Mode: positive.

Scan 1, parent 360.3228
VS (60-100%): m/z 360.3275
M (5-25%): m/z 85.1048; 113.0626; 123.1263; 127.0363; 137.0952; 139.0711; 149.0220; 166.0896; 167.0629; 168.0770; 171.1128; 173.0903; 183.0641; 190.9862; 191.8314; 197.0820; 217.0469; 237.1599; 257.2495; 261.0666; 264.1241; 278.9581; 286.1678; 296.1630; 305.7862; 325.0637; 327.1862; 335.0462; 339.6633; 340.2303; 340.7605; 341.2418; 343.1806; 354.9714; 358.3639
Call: Ion formula C22H43NNaO+; adduct and structure open. This ion alone may not settle the call. Retention time: 12.0 min.

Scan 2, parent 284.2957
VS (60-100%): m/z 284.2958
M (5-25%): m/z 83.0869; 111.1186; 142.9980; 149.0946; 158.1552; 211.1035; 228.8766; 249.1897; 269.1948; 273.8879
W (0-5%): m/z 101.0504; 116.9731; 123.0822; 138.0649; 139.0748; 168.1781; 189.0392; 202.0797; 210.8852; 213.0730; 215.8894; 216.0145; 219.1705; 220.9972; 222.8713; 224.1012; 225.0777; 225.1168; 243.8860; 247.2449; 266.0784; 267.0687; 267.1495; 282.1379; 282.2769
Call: Best ion formula, uncertain: C18H38NO+. Retention time: 12.1 min.

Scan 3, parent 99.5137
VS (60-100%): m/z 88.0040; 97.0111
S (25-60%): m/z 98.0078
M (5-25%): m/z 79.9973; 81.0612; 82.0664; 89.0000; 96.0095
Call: No confident match or formula. Retention time: 12.2 min.

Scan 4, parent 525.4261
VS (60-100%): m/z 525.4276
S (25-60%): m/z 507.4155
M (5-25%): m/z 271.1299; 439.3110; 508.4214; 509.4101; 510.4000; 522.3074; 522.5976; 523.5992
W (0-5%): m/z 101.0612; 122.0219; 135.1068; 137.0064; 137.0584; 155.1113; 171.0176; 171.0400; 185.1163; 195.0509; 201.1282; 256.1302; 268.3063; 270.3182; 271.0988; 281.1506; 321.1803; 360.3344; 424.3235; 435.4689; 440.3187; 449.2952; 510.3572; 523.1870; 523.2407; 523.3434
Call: Best ion formula, uncertain: C30H57N2O5+. Retention time: 12.4 min.

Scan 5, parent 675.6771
VS (60-100%): m/z 338.3437 [C22H44NO+]
M (5-25%): m/z 85.1000; 87.0429; 95.0864 [C7H11+]; 97.0666 [C6H9O+]; 97.1006; 109.1015 [C8H13+]; 123.0801; 125.1385; 135.1179 [C10H15+]; 179.1055; 181.1230 [C11H17O2+]; 191.1806 [C14H23+]; 255.0921; 295.1147; 303.3184; 321.3164 [C22H41O+]; 339.3473; 668.8295; 672.3647; 673.4977
W (0-5%): m/z 112.1222; 155.1078 [C9H15O2+]; 226.2076; 254.2493 [C16H32NO+]; 339.2420; 348.0665; 370.1191; 385.2486; 496.9756; 540.5312; 613.0168; 620.0290; 659.3671; 673.1787; 673.5416
Call: Best ion formula, uncertain: C44H87N2O2+. Confidence 0.54. Retention time: 12.5 min.

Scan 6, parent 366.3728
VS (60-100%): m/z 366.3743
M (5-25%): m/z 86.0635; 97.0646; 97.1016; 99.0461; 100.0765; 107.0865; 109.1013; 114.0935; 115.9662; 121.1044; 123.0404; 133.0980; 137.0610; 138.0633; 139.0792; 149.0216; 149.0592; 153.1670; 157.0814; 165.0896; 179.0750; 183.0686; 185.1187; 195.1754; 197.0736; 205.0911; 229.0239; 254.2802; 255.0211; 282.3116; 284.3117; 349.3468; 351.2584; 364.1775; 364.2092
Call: Best ion formula, uncertain: C24H48NO+. A better scan would help confirm this. Retention time: 12.5 min.

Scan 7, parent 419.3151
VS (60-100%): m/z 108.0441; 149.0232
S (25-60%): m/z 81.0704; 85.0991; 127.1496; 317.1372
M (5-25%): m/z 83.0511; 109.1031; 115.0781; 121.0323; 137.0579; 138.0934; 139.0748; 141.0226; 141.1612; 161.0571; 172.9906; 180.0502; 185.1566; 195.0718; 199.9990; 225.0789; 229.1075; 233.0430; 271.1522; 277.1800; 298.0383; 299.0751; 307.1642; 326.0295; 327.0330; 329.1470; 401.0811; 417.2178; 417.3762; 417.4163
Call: Best ion formula, uncertain: C26H43O4+. Some main peaks are unassigned, so the spectrum may be mixed. Retention time: 12.5 min.

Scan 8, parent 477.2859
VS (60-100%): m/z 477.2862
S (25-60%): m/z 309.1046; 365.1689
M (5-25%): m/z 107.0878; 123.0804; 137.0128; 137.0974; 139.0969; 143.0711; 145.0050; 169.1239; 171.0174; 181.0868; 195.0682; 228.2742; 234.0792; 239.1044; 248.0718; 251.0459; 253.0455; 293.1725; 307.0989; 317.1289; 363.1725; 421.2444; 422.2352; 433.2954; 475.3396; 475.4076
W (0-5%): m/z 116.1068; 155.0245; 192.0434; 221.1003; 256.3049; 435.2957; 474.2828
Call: Unassigned. Retention time: 12.6 min.

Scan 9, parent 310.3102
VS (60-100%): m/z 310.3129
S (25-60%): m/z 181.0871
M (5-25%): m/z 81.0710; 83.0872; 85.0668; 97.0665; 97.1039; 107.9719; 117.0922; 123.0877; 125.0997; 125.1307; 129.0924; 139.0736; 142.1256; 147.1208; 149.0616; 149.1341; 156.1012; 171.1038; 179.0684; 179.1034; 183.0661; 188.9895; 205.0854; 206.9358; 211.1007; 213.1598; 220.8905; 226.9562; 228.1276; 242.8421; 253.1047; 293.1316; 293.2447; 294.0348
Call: Best ion formula, uncertain: C20H40NO+. A better scan would help confirm this. Some main peaks are unassigned, so the spectrum may be mixed. Retention time: 12.7 min.

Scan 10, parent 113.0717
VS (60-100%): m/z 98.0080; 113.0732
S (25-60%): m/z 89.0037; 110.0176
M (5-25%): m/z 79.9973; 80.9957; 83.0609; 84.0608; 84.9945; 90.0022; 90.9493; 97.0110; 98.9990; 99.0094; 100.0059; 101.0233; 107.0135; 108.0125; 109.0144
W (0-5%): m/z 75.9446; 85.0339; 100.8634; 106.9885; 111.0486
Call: Precursor loses CH2O to 83.0609. Retention time: 12.7 min.

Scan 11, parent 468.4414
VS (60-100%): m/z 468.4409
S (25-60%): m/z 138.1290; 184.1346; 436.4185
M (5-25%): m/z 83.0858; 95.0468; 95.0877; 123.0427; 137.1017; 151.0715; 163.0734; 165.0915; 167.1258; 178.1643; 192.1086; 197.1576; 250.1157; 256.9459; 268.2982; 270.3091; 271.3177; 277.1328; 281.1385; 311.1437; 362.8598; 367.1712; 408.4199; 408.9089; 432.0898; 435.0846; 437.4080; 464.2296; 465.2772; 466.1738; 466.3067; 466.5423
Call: Precursor loses CH4O to 436.4185. Retention time: 12.8 min.

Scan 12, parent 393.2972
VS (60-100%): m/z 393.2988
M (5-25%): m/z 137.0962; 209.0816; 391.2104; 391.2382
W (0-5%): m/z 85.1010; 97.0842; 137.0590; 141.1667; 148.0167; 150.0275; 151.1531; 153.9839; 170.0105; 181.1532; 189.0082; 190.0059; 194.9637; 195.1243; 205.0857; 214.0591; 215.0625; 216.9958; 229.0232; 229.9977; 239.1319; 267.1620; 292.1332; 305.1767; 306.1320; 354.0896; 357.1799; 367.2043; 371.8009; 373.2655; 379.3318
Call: Unassigned. Retention time: 12.8 min.

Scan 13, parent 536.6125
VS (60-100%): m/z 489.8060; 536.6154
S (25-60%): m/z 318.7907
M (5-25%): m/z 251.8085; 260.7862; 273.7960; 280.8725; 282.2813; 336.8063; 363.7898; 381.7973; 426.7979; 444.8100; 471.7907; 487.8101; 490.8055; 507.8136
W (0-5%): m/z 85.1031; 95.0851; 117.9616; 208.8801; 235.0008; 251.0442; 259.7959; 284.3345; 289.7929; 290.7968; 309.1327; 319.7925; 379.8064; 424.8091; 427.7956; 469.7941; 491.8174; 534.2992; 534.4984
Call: Likely inorganic or metal-containing ion. Confidence 0.65. Retention time: 12.8 min.

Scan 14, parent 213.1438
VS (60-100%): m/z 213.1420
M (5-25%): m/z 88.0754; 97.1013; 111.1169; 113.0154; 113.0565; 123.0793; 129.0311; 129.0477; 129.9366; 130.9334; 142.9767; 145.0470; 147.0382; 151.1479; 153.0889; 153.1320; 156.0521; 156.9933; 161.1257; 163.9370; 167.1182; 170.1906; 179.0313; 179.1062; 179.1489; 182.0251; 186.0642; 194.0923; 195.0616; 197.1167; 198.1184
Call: Not annotated. Retention time: 12.9 min.

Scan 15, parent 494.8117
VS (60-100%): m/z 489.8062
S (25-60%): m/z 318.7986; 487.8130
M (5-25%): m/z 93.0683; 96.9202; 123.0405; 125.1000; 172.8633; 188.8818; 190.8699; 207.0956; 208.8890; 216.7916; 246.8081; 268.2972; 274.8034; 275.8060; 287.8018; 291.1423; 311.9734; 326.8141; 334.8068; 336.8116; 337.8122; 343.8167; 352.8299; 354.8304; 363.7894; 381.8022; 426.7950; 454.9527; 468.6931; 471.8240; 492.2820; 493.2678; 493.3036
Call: Likely inorganic or metal-containing ion. Confidence 0.65. Retention time: 13.0 min.

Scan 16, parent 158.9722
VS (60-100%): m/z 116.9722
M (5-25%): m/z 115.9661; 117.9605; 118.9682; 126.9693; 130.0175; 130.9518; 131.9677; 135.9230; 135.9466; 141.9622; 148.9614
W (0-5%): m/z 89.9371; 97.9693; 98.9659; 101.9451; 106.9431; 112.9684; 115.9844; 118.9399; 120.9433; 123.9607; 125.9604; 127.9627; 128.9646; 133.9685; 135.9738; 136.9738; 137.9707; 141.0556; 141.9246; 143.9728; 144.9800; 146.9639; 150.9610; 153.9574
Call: Likely inorganic or metal-containing ion. Confidence 0.65. Retention time: 13.2 min.

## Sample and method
MS platform: maXis 4G
Study design: Plasma from portal vein and peripheral blood of germ-free and specific-pathogen-free mice was profiled to see how the gut microbiota shapes circulating metabolites such as bile acids. Each sample was run undiluted and at 10x dilution.
Run type: blank
Data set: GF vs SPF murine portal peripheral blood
